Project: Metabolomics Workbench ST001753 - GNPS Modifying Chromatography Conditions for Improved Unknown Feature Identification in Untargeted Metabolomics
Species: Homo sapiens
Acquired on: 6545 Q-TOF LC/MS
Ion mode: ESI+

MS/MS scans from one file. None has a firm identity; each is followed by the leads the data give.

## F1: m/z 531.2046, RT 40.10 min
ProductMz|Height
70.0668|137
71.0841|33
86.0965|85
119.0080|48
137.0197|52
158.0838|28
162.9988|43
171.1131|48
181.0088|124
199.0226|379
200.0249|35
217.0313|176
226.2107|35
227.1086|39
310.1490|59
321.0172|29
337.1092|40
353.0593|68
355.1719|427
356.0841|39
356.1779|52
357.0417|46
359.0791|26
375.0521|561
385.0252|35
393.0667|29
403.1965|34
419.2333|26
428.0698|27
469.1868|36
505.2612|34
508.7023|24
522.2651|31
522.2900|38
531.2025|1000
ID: Mass differences fit C6H8O6 to 355.1719. By mass alone: 86.0965 C5H12N+, 71.0841 C5H11+.

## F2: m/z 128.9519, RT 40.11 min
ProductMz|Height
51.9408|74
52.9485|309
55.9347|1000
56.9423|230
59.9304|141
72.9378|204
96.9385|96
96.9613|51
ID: Reads as inorganic or metal-containing ion. (p = 0.80)

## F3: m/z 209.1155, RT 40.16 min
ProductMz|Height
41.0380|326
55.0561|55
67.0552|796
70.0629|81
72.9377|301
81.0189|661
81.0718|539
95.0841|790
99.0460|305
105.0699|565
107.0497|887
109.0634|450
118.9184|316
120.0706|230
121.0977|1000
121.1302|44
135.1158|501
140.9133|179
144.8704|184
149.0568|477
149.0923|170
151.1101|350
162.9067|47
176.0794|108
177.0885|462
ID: Mass differences fit CH4O to 177.0885, C2H2O3 to 135.1158. By mass alone: 105.0699 C8H9+, 67.0552 C5H7+, 41.0380 C3H5+.

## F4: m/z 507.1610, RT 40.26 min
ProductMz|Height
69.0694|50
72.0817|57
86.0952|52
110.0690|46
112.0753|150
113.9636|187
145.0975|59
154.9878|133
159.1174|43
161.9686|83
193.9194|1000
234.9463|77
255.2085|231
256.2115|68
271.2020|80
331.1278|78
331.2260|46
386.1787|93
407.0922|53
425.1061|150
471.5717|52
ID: By mass alone: 86.0952 C5H12N+, 72.0817 C4H10N+.

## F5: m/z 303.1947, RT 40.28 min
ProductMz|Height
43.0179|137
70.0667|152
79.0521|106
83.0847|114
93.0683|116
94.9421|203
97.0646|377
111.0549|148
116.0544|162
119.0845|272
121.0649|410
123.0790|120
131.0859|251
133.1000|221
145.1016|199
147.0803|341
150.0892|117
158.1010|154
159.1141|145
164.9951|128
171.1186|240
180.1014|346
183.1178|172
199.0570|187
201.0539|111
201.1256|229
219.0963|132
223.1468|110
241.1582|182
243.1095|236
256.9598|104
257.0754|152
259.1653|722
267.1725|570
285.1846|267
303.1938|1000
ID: Mass differences fit H2O to 285.1846, 2 H2O to 267.1725. By mass alone: 145.1016 C11H13+, 131.0859 C10H11+, 111.0549 C5H7N2O+, 83.0847 C6H11+, 43.0179 C2H3O+.

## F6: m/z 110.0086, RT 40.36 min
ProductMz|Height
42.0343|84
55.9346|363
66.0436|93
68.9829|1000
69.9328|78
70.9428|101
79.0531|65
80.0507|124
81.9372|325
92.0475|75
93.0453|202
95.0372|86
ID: Reads as inorganic or metal-containing ion. (p = 0.80)

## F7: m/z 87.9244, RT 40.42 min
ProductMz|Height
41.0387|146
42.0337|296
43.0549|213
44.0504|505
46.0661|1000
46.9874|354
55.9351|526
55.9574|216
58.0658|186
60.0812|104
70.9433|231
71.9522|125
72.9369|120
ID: Not annotated.

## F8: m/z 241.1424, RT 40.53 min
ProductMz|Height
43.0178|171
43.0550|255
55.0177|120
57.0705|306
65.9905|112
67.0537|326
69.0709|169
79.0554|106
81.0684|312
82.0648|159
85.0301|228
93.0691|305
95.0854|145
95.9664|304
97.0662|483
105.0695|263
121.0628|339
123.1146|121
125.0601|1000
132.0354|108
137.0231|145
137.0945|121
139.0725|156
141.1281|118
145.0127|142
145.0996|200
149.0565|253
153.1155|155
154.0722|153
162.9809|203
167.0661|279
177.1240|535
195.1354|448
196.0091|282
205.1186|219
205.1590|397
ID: Tentative composition C13H21O4+.

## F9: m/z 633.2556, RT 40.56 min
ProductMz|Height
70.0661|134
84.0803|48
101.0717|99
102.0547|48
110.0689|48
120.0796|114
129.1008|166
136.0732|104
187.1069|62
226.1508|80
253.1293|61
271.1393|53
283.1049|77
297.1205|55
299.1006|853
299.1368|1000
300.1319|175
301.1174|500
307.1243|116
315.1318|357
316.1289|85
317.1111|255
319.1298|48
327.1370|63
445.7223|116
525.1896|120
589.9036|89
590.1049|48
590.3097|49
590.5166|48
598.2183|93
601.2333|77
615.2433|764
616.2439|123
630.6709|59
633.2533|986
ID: Ranked ion formulas (unconfirmed): C36H38N2NaO7+ 0.62; C38H37N2O7+ 0.22; C33H37N4O9+ 0.14. The first would be C36H38N2O7 as [M+Na]+. If C36H38N2NaO7+: main product ions: 615.2433 C36H36N2NaO6+, 601.2333 C35H34N2NaO6+, 316.1289 C19H19NNaO2+, 271.1393 C14H20N2NaO2+, 187.1069 C8H15N2O3+, 136.0732 C6H11NNaO+, 129.1008 C6H13N2O+, 120.0796 C8H10N+, 102.0547 C4H8NO2+, 101.0717 C4H9N2O+, 84.0803 C5H10N+, 70.0661 C4H8N+. Mass differences fit H2O to 615.2433.

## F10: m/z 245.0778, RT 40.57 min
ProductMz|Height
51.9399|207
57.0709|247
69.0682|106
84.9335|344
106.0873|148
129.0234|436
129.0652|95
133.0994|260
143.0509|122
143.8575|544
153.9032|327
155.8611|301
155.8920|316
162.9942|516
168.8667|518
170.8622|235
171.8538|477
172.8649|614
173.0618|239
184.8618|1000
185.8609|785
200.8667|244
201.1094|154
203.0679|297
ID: Mass differences fit C2H2O to 203.0679. By mass alone: 129.0652 C5H9N2O2+, 57.0709 C4H9+.

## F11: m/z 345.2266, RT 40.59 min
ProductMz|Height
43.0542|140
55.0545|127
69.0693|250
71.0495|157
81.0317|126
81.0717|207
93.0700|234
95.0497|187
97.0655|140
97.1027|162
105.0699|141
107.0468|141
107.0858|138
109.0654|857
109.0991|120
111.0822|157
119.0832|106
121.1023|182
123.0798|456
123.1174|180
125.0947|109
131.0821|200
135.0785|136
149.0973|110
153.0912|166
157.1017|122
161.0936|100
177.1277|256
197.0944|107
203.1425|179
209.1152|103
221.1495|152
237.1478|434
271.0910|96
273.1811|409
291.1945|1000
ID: Likely formula C18H32O6 ([M+H]+, ion C18H33O6+). (p = 0.71).
Candidates for C18H32O6 [M+H]+, with the chance of each: delta14-10-PhytoF, CCC(O)C=CC1OC(C(O)CCCCCCCC(=O)O)CC1O, p=23%; delta14-9-PhytoF, CCC(O)C=CC(O)C1CC(O)C(CCCCCCCC(=O)O)O1, p=14%; FA 18:2+4O, CCC(O)C1CC(O)C(C=CC(O)CCCCCCCC(=O)O)O1, p=11%; other, p=52%
Assigned peaks: 43.0542: C3H7+; 55.0545: C4H7+; 69.0693: C5H9+; 71.0495: C4H7O+; 93.0700: C7H9+; 95.0497: C6H7O+; 97.0655: C6H9O+; 105.0699: C8H9+; 107.0858: C8H11+; 109.0654: C7H9O+; 123.0798: C8H11O+; 123.1174: C9H15+; 125.0947: C8H13O+; 153.0912: C9H13O2+ (C9H20O4 lost); 157.1017: C12H13+ (C6H20O6 lost); 177.1277: C12H17O+ (C6H16O5 lost); 291.1945: C18H27O3+ (3 H2O lost)

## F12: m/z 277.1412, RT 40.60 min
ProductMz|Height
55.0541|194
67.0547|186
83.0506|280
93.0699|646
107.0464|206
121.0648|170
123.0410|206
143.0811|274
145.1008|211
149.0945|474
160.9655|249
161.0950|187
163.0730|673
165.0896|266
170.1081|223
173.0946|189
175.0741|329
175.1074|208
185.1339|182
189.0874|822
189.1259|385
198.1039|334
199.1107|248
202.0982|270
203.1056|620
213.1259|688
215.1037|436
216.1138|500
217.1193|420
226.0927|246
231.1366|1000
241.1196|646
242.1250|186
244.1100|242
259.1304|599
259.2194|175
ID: Likely formula C16H20O4 ([M+H]+, ion C16H21O4+). (p = 0.78).
Candidates, with the chance of each: CC1=C(C)C(=O)C(CCC2(C)CCC(=O)O2)=C(C)C1=O as [M+H]+, p=21%; CC(=CCC1=C(C)C(=O)C(C)=C(C)C1=O)CCC(=O)O as [M+H]+, p=16%; Tocopheronic acid, CC1=C(C)C(=O)C(CCC(C)(O)CCC(=O)O)=C(C)C1=O as [M+H-H2O]+, p=7%; other, p=56%
Assigned peaks: 55.0541: C4H7+; 67.0547: C5H7+; 93.0699: C7H9+ (C9H12O4 lost); 121.0648: C8H9O+ (C8H12O3 lost); 145.1008: C11H13+ (C5H8O4 lost); 149.0945: C10H13O+ (C6H8O3 lost); 161.0950: C11H13O+ (C5H8O3 lost); 165.0896: C10H13O2+ (C6H8O2 lost); 170.1081: C13H14+•; 173.0946: C12H13O+ (C4H8O3 lost); 175.0741: C11H11O2+ (C5H10O2 lost); 189.1259: C13H17O+ (C3H4O3 lost); 198.1039: C14H14O+•; 199.1107: C14H15O+ (C2H6O3 lost); 202.0982: C13H14O2+•; 203.1056: C13H15O2+ (C3H6O2 lost); 213.1259: C15H17O+ (CH2O2 + H2O lost); 216.1138: C14H16O2+•; 231.1366: C15H19O2+ (CH2O2 lost); 244.1100: C15H16O3+•; 259.1304: C16H19O3+ (H2O lost)

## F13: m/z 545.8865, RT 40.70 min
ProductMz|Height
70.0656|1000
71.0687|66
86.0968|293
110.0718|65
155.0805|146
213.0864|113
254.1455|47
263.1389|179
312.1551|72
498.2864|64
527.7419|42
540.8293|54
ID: By mass alone: 86.0968 C5H12N+, 70.0656 C4H8N+.

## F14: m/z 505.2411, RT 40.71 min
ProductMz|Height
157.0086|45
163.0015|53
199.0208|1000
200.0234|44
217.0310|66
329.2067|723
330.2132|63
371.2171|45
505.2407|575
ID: Likely formula C25H38O9 ([M+Na]+, ion C25H38NaO9+). (p = 0.90).
Candidates for C25H38O9 [M+Na]+, with the chance of each: 11-beta-hydroxyandrosterone-3-glucuronide, CC12CC(O)C3C(CCC4CC(OC5OC(C(=O)O)C(O)C(O)C5O)CCC43C)C1CCC2=O, p=16%; other, p=84%
Assigned peaks: 199.0208: C6H8NaO6+; 217.0310: C6H10NaO7+; 329.2067: C19H30NaO3+ (C6H8O6 lost); 371.2171: C21H32NaO4+ (C4H6O5 lost); 505.2407: C25H38NaO9+ (precursor)

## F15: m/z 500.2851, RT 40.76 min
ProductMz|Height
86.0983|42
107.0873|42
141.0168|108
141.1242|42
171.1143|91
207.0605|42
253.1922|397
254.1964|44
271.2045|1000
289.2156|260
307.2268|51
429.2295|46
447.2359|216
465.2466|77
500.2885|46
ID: [M+NH4]+ of C25H38O9; a weak lead is 11-beta-hydroxyandrosterone-3-glucuronide, CC12CC(O)C3C(CCC4CC(OC5OC(C(=O)O)C(O)C(O)C5O)CCC43C)C1CCC2=O or something close to it. Likely class: Steroids and steroid derivatives. (p = 0.51).
Candidates for C25H38O9 [M+NH4]+, with the chance of each: 11-beta-hydroxyandrosterone-3-glucuronide, CC12CC(O)C3C(CCC4CC(OC5OC(C(=O)O)C(O)C(O)C5O)CCC43C)C1CCC2=O, p=41%; CC12CCC3C(CCC4CC(OC5OC(C(=O)O)C(O)C(O)C5O)CC(O)C43C)C1CCC2=O, p=7%; other, p=52%
Assigned peaks: 141.0168: C6H5O4+; 271.2045: C19H27O+; 289.2156: C19H29O2+; 307.2268: C19H31O3+ (C6H11NO6 lost); 429.2295: C25H33O6+ (H9NO3 lost); 447.2359: C25H35O7+ (2 H2O + NH3 lost); 465.2466: C25H37O8+ (H2O + NH3 lost); 500.2885: C25H42NO9+ (precursor)
